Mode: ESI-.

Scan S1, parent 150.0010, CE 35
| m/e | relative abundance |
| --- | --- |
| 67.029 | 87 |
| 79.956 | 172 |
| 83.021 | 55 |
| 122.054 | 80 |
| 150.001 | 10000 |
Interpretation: Ion formula probably C7H4NOS-. Observed at 151 s.

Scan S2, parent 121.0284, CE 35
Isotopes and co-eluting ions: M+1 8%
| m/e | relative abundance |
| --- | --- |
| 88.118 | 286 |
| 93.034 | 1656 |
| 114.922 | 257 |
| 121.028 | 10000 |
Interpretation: Ion formula probably C7H5O2-. May be an in-source fragment. Observed at 158 s.
Peak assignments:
  93.034: C6H5O- (CO lost)
  121.028: C7H5O2- (precursor)

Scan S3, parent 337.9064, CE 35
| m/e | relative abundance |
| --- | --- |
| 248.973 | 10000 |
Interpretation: Reads as inorganic or metal-containing ion. Observed at 158 s.

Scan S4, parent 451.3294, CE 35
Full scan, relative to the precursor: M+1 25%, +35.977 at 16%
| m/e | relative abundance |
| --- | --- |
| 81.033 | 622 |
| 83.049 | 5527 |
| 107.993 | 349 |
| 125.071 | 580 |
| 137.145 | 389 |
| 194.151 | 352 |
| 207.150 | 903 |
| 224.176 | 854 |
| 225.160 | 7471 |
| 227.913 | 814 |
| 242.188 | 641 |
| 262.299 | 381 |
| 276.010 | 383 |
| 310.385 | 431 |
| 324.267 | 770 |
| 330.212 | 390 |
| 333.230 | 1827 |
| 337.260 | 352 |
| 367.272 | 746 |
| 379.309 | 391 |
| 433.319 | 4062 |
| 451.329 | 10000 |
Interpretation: Possibly a dimer of the ion at 225.160. No confident formula. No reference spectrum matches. Observed at 159 s.

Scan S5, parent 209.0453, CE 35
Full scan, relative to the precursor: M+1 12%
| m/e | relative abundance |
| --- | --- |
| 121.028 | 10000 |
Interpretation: Tentatively 4-[(2-hydroxyethoxy)carbonyl]benzoic acid, O=C(O)c1ccc(C(=O)OCCO)cc1 (C10H10O5, [M-H]-). Likely class: Benzene and substituted derivatives. Observed at 160 s.
Peak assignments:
  121.028: C7H5O2- (C3H4O3 lost)
Chance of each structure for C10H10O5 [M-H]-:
  4-[(2-hydroxyethoxy)carbonyl]benzoic acid, O=C(O)c1ccc(C(=O)OCCO)cc1: 0.51
  not listed: 0.49

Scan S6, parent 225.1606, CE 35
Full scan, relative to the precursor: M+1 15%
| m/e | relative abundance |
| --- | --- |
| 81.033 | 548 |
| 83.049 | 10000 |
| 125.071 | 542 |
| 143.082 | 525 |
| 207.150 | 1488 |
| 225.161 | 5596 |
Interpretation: Neutral losses: H2O to 207.150. No confident formula. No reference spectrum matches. Observed at 160 s.

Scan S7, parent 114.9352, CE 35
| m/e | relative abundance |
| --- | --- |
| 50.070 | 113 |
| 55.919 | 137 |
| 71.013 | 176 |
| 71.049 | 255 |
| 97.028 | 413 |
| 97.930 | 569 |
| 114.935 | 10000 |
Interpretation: No confident formula. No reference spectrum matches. Observed at 161 s.

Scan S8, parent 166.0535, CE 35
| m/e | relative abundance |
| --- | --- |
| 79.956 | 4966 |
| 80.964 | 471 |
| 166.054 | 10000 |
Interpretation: Tentative formulas, best first: C5H12NO3S- 0.71. The first would be C5H13NO3S as [M-H]-. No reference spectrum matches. Observed at 171 s.

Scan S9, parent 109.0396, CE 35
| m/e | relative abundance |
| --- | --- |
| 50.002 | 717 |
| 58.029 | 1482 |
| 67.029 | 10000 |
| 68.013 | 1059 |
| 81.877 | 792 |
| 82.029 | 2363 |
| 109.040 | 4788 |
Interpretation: Neutral losses: HCN to 82.029, C2H2O to 67.029. No confident formula. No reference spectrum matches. Observed at 175 s.

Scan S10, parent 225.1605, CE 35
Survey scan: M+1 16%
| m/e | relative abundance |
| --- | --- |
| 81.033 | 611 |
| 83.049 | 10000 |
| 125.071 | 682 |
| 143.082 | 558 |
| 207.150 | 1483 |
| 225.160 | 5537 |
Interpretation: Neutral losses: H2O to 207.150. No confident formula. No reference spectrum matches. Observed at 180 s.

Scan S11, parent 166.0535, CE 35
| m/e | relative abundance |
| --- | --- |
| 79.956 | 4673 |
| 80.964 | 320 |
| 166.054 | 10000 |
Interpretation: Likely formula C5H13NO3S ([M-H]-, ion C5H12NO3S-). Observed at 192 s.
Peak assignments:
  80.964: HO3S- (C5H11N lost)
  166.054: C5H12NO3S- (precursor)
Chance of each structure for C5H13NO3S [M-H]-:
  5-aminopentane-1-sulfonic acid, NCCCCCS(=O)(=O)O: 0.25
  2-(propylamino)ethanesulfonic acid, CCCNCCS(=O)(=O)O: 0.05
  not listed: 0.70

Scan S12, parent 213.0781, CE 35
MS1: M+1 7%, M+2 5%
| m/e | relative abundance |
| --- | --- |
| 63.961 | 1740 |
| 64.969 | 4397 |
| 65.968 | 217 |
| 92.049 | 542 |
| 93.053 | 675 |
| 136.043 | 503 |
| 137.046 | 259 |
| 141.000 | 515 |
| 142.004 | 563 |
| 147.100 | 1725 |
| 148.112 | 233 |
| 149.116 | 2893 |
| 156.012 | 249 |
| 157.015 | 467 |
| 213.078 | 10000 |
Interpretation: Neutral losses: C4H8 to 157.015. No confident formula. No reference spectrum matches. Observed at 193 s.

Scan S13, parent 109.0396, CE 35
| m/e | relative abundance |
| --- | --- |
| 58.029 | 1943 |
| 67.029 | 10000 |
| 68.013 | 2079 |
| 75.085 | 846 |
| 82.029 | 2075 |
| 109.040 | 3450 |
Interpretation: Neutral losses: HCN to 82.029, C2H2O to 67.029. No confident formula. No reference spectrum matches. Observed at 199 s.

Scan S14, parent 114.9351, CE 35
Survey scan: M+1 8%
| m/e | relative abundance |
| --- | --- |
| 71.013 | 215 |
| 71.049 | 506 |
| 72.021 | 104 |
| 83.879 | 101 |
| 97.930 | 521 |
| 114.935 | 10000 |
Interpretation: No confident formula. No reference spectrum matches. Observed at 204 s.

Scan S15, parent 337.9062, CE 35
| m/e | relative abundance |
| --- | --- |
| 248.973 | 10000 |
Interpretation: Reads as inorganic or metal-containing ion. Observed at 219 s.

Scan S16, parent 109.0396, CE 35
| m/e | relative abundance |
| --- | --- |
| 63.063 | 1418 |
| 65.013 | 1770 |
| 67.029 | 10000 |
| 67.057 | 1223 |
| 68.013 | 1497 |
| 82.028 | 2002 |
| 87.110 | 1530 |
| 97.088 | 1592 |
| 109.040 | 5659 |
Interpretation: Neutral losses: HCN to 82.028, C2H2O to 67.029. No confident formula. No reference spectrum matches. Observed at 227 s.

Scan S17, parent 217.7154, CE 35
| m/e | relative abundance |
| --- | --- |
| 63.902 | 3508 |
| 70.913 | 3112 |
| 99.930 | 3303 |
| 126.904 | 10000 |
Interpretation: Reads as inorganic or metal-containing ion. Observed at 229 s.

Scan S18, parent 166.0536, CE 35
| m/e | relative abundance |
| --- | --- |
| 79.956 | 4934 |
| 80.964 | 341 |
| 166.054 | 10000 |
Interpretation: Tentative formulas, best first: C5H12NO3S- 0.75. The first would be C5H13NO3S as [M-H]-. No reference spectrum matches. Observed at 233 s.

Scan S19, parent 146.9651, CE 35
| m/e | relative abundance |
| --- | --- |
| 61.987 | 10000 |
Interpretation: Reads as inorganic or metal-containing ion. Observed at 239 s.

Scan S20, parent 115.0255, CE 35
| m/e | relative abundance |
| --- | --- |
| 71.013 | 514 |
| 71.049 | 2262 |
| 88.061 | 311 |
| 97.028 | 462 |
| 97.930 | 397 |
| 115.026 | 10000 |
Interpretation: Ion formula probably C2H3N4O2-. The spectrum may be mixed. Observed at 246 s.

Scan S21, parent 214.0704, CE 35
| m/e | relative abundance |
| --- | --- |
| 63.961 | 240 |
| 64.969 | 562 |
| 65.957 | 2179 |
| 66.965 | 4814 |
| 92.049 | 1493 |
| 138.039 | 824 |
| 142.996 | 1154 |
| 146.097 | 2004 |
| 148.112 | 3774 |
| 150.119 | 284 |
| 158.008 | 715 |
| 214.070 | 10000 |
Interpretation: Neutral losses: C4H8 to 158.008. No confident formula. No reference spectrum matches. Observed at 263 s.

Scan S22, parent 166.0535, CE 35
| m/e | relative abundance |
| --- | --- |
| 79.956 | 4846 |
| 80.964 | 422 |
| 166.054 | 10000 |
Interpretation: Likely formula C5H13NO3S ([M-H]-, ion C5H12NO3S-). Likely class: Organic sulfonic acids and derivatives. Observed at 275 s.
Peak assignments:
  80.964: HO3S- (C5H11N lost)
  166.054: C5H12NO3S- (precursor)
Chance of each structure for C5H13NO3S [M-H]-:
  5-aminopentane-1-sulfonic acid, NCCCCCS(=O)(=O)O: 0.18
  2-(propylamino)ethanesulfonic acid, CCCNCCS(=O)(=O)O: 0.06
  not listed: 0.76

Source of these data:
Mass spectrometer: Thermo Scientific Q Exactive
Sample metadata: run type: pooled QC; lc column type: HILIC; material: Suspended Marine Particulate Matter; ms instrument: QE HF Orbitrap; dilution factor: 1; has internal standards: FALSE
Data set: Glycine betaine uptake and metabolism in marine microbial communities
